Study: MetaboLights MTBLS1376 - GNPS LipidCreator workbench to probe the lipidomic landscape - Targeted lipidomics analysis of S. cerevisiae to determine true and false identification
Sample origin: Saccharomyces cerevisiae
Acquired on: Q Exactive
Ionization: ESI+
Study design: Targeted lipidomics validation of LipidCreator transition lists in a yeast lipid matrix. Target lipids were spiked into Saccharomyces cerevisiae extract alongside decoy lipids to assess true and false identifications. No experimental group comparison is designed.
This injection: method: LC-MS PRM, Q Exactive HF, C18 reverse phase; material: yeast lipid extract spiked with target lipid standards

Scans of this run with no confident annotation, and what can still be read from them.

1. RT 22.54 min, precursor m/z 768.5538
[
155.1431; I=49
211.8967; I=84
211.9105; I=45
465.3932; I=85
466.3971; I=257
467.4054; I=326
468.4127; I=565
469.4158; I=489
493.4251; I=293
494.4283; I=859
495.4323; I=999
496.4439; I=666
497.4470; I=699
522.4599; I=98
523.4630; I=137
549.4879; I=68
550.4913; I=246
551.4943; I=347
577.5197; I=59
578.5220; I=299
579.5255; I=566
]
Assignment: A weak lead: PA 40:5, C43H75O8P, [M+NH4]+.

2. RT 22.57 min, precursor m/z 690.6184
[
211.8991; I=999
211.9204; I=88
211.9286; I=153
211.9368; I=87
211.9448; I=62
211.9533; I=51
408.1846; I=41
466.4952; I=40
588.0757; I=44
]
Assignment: Likely inorganic or metal-containing ion. Confidence 0.80.

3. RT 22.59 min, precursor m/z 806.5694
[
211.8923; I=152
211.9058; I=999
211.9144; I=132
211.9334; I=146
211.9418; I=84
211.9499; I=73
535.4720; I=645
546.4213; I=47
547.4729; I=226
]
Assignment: Ion formula probably C46H81NO8P+. Some main peaks are unassigned, so the spectrum may be mixed.

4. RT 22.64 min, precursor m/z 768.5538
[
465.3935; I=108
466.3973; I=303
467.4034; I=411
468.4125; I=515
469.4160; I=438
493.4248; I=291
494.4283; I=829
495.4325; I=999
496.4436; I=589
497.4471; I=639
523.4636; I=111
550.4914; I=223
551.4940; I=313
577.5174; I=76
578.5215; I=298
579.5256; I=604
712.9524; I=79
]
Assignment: A weak lead: PA 40:5, C43H75O8P, [M+NH4]+.

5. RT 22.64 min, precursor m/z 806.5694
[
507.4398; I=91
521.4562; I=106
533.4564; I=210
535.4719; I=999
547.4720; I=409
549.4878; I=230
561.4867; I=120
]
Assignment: Ion formula probably C46H81NO8P+. This scan alone may not settle the call. Confidence 0.72.
Annotated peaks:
507.4398 C32H59O4+
521.4562 C33H61O4+
533.4564 C34H61O4+
535.4719 C34H63O4+
547.4720 C35H63O4+
549.4878 C35H65O4+
561.4867 C36H65O4+

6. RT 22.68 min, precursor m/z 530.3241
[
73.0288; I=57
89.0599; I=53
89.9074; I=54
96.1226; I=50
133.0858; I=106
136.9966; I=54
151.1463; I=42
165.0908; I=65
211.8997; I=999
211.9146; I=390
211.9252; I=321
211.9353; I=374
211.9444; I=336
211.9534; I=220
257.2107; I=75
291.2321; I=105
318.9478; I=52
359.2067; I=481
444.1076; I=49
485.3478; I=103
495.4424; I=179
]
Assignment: By mass alone: 133.0858 C6H13O3+, 89.0599 C4H9O2+, 73.0288 C3H5O2+.

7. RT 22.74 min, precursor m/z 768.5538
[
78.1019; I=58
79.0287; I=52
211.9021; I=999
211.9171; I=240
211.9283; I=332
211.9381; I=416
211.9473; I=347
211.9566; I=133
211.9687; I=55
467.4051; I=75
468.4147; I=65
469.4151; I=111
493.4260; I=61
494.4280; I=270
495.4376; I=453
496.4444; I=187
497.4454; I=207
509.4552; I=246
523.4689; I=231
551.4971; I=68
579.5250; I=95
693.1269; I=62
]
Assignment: Ion formula probably C43H79NO8P+. Some main peaks are unassigned, so the spectrum may be mixed.

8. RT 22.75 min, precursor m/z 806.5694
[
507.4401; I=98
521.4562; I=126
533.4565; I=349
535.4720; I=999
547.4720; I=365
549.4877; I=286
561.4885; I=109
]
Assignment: Ion formula probably C46H81NO8P+. This scan alone may not settle the call. Confidence 0.72.
Annotated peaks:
507.4401 C32H59O4+
521.4562 C33H61O4+
533.4565 C34H61O4+
535.4720 C34H63O4+
547.4720 C35H63O4+
549.4877 C35H65O4+
561.4885 C36H65O4+
